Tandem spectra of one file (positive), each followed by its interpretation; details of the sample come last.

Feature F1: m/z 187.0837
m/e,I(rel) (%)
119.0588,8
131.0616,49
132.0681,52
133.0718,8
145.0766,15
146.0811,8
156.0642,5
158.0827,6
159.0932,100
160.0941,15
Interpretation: Tentative formulas, best first: C11H11N2O+ (57% of fragment height). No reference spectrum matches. Retention 58 s.

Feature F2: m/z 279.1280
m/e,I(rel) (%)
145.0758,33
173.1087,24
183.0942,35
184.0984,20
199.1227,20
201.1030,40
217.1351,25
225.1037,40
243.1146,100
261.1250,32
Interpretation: Probably not a sample metabolite as such: calcium adduct ion, CaC9H25N3O2S+. (p = 0.53). Retention 58 s.

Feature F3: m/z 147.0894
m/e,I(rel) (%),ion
92.0486,2,
104.0495,3,
119.0608,18,C7H7N2+
120.0627,2,
131.0619,47,
132.0695,100,
133.0719,10,
145.0769,6,
147.0930,38,C9H11N2+ (precursor)
Interpretation: Tentatively 2-Ethylbenzimidazole, CCc1nc2ccccc2[nH]1 (C9H10N2, [M+H]+). A better scan would help confirm this. (p = 0.54). Retention 59 s.
Candidates for C9H10N2 [M+H]+, with the chance of each: 2-Ethylbenzimidazole, CCc1nc2ccccc2[nH]1 (54%); other (46%)

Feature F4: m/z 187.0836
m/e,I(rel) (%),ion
114.9603,7,
131.0609,49,
132.0682,57,
132.0976,7,
133.0746,7,C8H9N2+
145.0763,7,
156.0701,7,
157.0809,7,
159.0925,100,C10H11N2+
160.0952,22,
Interpretation: Best ion formula, uncertain: C11H11N2O+. This ion alone may not settle the call. (p = 0.65). Retention 59 s.

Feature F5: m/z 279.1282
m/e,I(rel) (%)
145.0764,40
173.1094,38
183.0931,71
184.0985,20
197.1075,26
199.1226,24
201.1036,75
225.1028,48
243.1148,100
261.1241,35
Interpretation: Probably not a sample metabolite as such: calcium adduct ion, CaC9H25N3O2S+. (p = 0.53). Retention 59 s.

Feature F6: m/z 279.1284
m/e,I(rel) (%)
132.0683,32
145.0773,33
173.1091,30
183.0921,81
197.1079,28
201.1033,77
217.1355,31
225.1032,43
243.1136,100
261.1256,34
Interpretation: Probably not a sample metabolite as such: calcium adduct ion, CaC9H25N3O2S+. (p = 0.53). Retention 60 s.

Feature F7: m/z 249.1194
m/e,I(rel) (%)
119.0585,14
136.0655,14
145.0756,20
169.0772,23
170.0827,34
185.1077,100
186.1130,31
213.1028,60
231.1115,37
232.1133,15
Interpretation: Mass differences fit H2O to 231.1115. Tentative formulas, best first: C13H17N2O3+ (74% of fragment height). The first would be C13H16N2O3 as [M+H]+. Under C13H17N2O3+: fragment formulas: 231.1115 C13H15N2O2+, 213.1028 C13H13N2O+, 185.1077 C12H13N2+, 170.0827 C8H12NO3+, 169.0772 C11H9N2+. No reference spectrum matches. Retention 60 s.

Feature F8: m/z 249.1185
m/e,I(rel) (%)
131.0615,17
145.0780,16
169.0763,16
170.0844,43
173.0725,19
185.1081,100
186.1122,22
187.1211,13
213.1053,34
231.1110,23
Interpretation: Mass differences fit H2O to 231.1110. No confident formula. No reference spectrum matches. Retention 61 s.

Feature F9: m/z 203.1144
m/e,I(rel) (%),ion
119.0600,18,C7H7N2+
131.0622,27,
132.0693,38,
133.0765,74,C8H9N2+
145.0775,38,
146.0819,20,
157.0793,24,
159.0933,100,C10H11N2+
185.1077,26,C12H13N2+
187.0878,47,C11H11N2O+
Interpretation: Likely formula C12H14N2O ([M+H]+, ion C12H15N2O+). A better scan would help confirm this. (p = 0.76). Retention 68 s.

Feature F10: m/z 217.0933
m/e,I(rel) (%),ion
119.0611,66,C7H7N2+
131.0615,49,
132.0695,100,
133.0769,84,C8H9N2+
156.0697,35,
159.0934,48,C10H11N2+
160.1011,69,
169.0781,34,C11H9N2+
171.0933,76,C11H11N2+
199.0879,30,C12H11N2O+
Interpretation: Likely formula C12H12N2O2 ([M+H]+, ion C12H13N2O2+). (p = 0.86). Retention 76 s.

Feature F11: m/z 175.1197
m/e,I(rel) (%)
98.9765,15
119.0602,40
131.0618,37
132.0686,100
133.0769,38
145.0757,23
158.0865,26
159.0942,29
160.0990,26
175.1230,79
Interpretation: No confident formula. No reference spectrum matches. Retention 76 s.

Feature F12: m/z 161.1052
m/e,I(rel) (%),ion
118.0539,2,
119.0612,11,C7H7N2+
145.0779,100,
146.0846,46,
147.0863,3,
161.1090,30,C10H13N2+ (precursor)
Interpretation: Likely formula C10H12N2 ([M+H]+, ion C10H13N2+). (p = 0.86). Retention 78 s.

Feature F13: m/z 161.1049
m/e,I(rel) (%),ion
118.0532,3,
119.0605,10,C7H7N2+
145.0776,100,
146.0845,42,
147.0860,4,
Interpretation: Likely formula C10H12N2 ([M+H]+, ion C10H13N2+). (p = 0.86). Retention 79 s.

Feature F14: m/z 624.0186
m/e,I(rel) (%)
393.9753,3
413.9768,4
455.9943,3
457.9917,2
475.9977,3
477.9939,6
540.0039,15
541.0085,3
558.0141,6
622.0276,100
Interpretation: Likely inorganic or metal-containing ion. A better scan would help confirm this. (p = 0.73). Retention 89 s.

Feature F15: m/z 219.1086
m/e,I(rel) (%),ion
131.0615,39,
132.0682,68,
133.0727,10,
145.0769,11,
157.0757,7,C10H9N2+
158.0839,14,
159.0934,10,C10H11N2+
173.1092,100,C11H13N2+
174.1130,15,
201.1053,48,
Interpretation: Likely formula C12H14N2O2 ([M+H]+, ion C12H15N2O2+). (p = 0.87). Retention 94 s.
Candidates for C12H14N2O2 [M+H]+, with the chance of each: 5-(1H-benzimidazol-2-yl)pentanoic acid, O=C(O)CCCCc1nc2ccccc2[nH]1 (6%); 3-(1H-benzimidazol-2-yl)-2,2-dimethylpropanoic acid, CC(C)(Cc1nc2ccccc2[nH]1)C(=O)O (5%); other (89%)

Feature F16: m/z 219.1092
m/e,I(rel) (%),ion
131.0614,25,
132.0694,48,
133.0721,4,
145.0774,10,
158.0849,9,
159.0915,9,C10H11N2+
173.1094,100,C11H13N2+
174.1120,12,
201.1038,47,C12H13N2O+
202.1069,6,
Interpretation: Likely formula C12H14N2O2 ([M+H]+, ion C12H15N2O2+). (p = 0.88). Retention 95 s.
Candidates for C12H14N2O2 [M+H]+, with the chance of each: 5-(1H-benzimidazol-2-yl)pentanoic acid, O=C(O)CCCCc1nc2ccccc2[nH]1 (6%); 3-(1H-benzimidazol-2-yl)-2,2-dimethylpropanoic acid, CC(C)(Cc1nc2ccccc2[nH]1)C(=O)O (5%); other (89%)

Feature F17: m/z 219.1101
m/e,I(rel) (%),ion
131.0612,26,
132.0695,48,
133.0723,5,
145.0767,11,
158.0845,9,
159.0929,5,C10H11N2+
173.1096,100,
174.1120,10,
201.1045,46,C12H13N2O+
202.1065,6,
Interpretation: Ion formula C12H15N2O2+; adduct and structure open. Likely class: Benzimidazoles. (p = 1.00). Retention 96 s.

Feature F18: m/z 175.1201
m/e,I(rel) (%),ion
92.9996,5,
97.1018,5,C7H13+
98.9745,10,
131.0603,14,
132.0680,100,
133.0726,9,
144.0673,6,
145.0742,19,
159.0919,9,C10H11N2+
173.1071,16,
Interpretation: Likely formula C11H14N2 ([M+H]+, ion C11H15N2+). (p = 0.84). Retention 100 s.
Candidates for C11H14N2 [M+H]+, with the chance of each: 2-Butyl-1H-benzimidazole, CCCCc1nc2ccccc2[nH]1 (41%); other (59%)

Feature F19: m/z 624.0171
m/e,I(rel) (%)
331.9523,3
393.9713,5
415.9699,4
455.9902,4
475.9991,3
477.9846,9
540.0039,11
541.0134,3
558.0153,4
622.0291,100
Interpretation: Likely inorganic or metal-containing ion. A better scan would help confirm this. (p = 0.77). Retention 104 s.

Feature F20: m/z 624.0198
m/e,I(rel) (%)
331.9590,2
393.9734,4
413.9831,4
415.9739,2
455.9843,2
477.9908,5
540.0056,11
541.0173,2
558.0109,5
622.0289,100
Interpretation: Likely inorganic or metal-containing ion. A better scan would help confirm this. (p = 0.76). Retention 106 s.

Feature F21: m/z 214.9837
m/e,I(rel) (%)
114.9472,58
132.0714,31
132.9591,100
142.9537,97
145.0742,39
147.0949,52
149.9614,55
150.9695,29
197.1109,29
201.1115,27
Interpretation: Likely inorganic or metal-containing ion. A better scan would help confirm this. (p = 0.74). Retention 108 s.

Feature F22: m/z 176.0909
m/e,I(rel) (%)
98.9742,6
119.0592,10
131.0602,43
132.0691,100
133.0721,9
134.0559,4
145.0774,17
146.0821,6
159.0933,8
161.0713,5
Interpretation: No confident formula. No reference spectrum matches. Retention 111 s.

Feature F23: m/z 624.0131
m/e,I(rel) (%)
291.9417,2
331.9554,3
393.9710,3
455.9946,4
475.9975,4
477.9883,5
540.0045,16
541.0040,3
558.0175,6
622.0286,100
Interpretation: Likely inorganic or metal-containing ion. A better scan would help confirm this. (p = 0.54). Retention 111 s.

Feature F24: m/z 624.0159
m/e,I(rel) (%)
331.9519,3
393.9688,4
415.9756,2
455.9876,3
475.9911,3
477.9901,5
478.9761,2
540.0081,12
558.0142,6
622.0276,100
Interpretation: Likely inorganic or metal-containing ion. A better scan would help confirm this. (p = 0.66). Retention 112 s.

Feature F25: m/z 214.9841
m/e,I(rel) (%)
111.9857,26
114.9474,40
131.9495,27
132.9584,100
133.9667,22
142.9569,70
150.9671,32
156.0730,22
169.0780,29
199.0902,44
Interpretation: Likely inorganic or metal-containing ion. A better scan would help confirm this. (p = 0.73). Retention 120 s.

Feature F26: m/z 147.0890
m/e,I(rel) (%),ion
92.0483,2,
104.0495,3,
105.0562,1,
119.0610,12,C7H7N2+
120.0648,1,
131.0612,49,
132.0692,100,
133.0721,8,
147.0930,32,C9H11N2+ (precursor)
Interpretation: Tentatively 2-Ethylbenzimidazole, CCc1nc2ccccc2[nH]1 (C9H10N2, [M+H]+). (p = 0.64). Retention 120 s.
Candidates for C9H10N2 [M+H]+, with the chance of each: 2-Ethylbenzimidazole, CCc1nc2ccccc2[nH]1 (64%); other (36%)

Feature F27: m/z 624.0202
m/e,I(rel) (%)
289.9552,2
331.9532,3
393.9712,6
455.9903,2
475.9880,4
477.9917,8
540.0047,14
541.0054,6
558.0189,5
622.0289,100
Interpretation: Likely inorganic or metal-containing ion. A better scan would help confirm this. (p = 0.76). Retention 122 s.

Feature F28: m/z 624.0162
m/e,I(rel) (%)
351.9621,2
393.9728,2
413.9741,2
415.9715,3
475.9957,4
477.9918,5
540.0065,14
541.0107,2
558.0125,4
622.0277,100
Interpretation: Likely inorganic or metal-containing ion. A better scan would help confirm this. (p = 0.73). Retention 123 s.

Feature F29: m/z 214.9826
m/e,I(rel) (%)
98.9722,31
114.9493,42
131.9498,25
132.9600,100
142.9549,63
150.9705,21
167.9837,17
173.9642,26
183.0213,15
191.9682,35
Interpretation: Likely inorganic or metal-containing ion. A better scan would help confirm this. (p = 0.76). Retention 126 s.

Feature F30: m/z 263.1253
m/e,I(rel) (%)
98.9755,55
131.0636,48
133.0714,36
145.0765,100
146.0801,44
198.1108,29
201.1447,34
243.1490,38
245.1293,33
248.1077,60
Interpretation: No confident formula. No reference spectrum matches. Retention 127 s.

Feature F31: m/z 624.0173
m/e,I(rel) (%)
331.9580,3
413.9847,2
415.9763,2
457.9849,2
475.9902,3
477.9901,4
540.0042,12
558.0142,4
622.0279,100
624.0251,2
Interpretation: Likely inorganic or metal-containing ion. A better scan would help confirm this. (p = 0.76). Retention 127 s.

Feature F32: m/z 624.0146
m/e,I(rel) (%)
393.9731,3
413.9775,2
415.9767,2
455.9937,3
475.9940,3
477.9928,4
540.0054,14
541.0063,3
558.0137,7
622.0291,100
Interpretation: Likely inorganic or metal-containing ion. A better scan would help confirm this. (p = 0.62). Retention 130 s.

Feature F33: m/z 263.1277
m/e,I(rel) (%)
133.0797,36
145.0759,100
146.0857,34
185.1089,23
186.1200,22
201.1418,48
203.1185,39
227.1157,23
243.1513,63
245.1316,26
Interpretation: No confident formula. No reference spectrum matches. Retention 132 s.

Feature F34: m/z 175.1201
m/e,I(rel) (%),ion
119.0612,5,C7H7N2+
131.0611,3,
132.0688,6,
133.0727,1,
145.0779,100,
146.0847,47,
147.0881,4,
160.0990,1,
Interpretation: Likely formula C11H14N2 ([M+H]+, ion C11H15N2+). (p = 0.85). Retention 139 s.

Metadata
Acquired on: impact
Preparation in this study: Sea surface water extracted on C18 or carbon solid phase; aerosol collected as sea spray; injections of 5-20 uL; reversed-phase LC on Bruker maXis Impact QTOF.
Sample: extract: aerosol headspace collection; material: sea spray aerosol; method: injection 5 uL
Dataset: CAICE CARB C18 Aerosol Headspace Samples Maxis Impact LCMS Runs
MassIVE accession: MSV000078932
